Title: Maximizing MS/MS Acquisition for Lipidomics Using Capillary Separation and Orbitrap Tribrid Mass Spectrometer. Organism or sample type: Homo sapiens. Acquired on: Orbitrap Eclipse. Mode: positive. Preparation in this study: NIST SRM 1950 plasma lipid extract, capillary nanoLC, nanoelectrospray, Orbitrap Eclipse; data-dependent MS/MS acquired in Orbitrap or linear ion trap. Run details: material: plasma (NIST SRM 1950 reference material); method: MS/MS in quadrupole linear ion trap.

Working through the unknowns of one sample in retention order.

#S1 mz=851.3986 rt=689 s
437.1970;90 "C17H34NaO11+", 437.8160;6, 438.2201;100 "C21H35NaO8+•", 438.6600;10, 439.1511;64, 454.2961;3, 603.5620;3
ID: Ion formula probably C48H60NaO12+. A better scan would help confirm this.

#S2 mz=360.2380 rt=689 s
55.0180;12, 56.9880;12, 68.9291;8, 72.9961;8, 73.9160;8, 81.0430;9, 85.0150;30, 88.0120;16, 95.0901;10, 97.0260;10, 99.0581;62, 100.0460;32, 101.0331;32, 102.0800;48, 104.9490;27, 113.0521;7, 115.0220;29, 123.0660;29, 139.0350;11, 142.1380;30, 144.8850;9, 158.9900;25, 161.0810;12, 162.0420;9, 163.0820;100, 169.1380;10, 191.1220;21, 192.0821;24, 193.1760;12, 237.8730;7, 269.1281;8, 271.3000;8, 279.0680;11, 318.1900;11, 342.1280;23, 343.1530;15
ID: Mass differences fit C3H6 to 318.1900.

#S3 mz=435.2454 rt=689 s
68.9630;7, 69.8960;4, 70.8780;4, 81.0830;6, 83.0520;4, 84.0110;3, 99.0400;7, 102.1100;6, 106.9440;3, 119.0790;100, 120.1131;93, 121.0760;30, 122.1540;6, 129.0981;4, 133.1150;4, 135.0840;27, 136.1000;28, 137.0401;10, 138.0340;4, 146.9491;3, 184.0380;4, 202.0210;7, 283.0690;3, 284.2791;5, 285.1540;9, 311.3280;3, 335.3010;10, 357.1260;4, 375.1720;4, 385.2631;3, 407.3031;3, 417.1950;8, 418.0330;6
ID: No annotation.

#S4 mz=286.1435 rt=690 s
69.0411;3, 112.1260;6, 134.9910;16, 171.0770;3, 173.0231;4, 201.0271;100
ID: Ion formula probably C17H20NO3+. A better scan would help confirm this. Some main peaks are unassigned, so the spectrum may be mixed.

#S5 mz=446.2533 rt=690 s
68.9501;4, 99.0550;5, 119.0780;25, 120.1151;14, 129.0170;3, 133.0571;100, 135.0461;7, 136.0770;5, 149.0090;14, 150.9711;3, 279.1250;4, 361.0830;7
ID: Ion formula C25H36NO6+; adduct and structure open. A better scan would help confirm this.

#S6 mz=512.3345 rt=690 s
86.1200;6, 98.1080;4, 104.1100;58, 123.0720;3, 184.0150;100 "C7H7NO3P+", 454.1180;4, 494.3520;19
ID: Ion formula probably C24H51NO8P+.

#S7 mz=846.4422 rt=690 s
107.0031;4, 119.0360;100 "C7H5NO+•", 120.0340;36, 121.1060;5, 128.9921;4, 135.1171;33 "C10H15+", 136.1050;9, 146.9350;5, 221.9170;3, 281.1660;11, 282.1410;4, 363.8210;3, 415.1801;18 "C16H31O12+", 416.1631;25 "C29H22NO2+", 416.9140;6, 417.2660;8, 434.4521;3
ID: Ion formula probably C48H64NO12+. Another ion of the same compound would help confirm this.

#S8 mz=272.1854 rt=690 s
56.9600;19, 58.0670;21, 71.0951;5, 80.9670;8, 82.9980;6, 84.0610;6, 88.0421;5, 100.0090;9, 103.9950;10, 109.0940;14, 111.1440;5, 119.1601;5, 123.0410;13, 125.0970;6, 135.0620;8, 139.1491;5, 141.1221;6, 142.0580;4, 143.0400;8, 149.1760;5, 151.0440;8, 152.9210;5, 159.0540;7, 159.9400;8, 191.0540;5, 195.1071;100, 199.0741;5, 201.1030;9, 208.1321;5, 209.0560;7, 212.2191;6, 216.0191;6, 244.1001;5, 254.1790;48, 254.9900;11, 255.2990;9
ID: Ion formula probably C14H26NO4+. A better scan would help confirm this. Some main peaks are unassigned, so the spectrum may be mixed.

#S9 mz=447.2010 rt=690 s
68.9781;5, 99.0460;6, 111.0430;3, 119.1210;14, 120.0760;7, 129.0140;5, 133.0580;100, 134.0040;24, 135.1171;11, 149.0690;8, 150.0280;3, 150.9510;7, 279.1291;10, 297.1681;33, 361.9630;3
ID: Ion formula probably C24H31O8+. A better scan would help confirm this. Some main peaks are unassigned, so the spectrum may be mixed.

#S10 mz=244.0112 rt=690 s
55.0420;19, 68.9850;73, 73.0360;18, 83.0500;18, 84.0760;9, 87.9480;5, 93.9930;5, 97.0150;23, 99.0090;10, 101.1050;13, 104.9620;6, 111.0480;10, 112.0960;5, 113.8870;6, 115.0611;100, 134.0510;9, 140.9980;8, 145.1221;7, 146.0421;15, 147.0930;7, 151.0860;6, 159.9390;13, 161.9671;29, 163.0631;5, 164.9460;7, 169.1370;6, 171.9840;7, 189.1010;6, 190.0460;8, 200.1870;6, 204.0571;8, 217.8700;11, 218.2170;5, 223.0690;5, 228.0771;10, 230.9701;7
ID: No confident match or formula.

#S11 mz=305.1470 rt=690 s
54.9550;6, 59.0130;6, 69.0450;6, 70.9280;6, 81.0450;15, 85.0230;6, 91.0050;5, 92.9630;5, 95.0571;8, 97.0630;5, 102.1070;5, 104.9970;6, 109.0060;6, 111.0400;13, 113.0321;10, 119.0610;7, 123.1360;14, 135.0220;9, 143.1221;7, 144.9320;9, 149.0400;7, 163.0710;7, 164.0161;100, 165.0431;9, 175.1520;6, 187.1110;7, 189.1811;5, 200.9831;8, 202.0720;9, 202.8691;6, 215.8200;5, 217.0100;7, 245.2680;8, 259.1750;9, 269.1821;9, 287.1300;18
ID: Ion formula probably C14H22N2NaO4+. A better scan would help confirm this. Some main peaks are unassigned, so the spectrum may be mixed.

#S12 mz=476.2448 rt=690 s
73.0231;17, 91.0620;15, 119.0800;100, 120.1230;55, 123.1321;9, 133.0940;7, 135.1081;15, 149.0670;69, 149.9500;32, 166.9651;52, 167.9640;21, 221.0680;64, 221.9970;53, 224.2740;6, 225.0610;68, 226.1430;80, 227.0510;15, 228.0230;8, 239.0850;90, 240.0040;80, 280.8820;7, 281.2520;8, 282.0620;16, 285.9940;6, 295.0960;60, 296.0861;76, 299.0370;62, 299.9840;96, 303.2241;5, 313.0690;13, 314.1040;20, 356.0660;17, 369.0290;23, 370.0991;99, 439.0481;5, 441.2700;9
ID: Reads as siloxane background ion. A better scan would help confirm this.

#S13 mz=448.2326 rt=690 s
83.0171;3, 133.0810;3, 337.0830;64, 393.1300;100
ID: Ion formula probably C24H34NO7+. A better scan would help confirm this. Some main peaks are unassigned, so the spectrum may be mixed.

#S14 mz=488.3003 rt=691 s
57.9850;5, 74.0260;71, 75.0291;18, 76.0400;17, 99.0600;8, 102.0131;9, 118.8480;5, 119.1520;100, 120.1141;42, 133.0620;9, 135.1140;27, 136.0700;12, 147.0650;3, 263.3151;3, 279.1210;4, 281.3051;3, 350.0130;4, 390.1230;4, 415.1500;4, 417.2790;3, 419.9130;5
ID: Ion formula probably C28H42NO6+. A better scan would help confirm this. Some main peaks are unassigned, so the spectrum may be mixed.

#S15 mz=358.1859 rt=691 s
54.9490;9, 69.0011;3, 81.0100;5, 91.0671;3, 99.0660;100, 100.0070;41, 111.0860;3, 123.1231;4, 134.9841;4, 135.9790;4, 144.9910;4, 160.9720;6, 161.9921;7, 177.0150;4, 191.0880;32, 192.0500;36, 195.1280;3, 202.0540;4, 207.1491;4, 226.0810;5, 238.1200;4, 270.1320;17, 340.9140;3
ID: Ion formula C17H28NO7+; adduct and structure open. A better scan would help confirm this.

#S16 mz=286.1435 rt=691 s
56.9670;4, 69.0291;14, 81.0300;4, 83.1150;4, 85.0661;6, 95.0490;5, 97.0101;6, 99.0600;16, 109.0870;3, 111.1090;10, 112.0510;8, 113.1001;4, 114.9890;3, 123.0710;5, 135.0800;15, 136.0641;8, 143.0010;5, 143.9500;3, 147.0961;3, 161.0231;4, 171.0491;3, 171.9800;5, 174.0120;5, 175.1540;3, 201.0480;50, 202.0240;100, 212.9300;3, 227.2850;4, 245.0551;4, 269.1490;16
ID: Ion formula probably C17H20NO3+. A better scan would help confirm this. Some main peaks are unassigned, so the spectrum may be mixed.
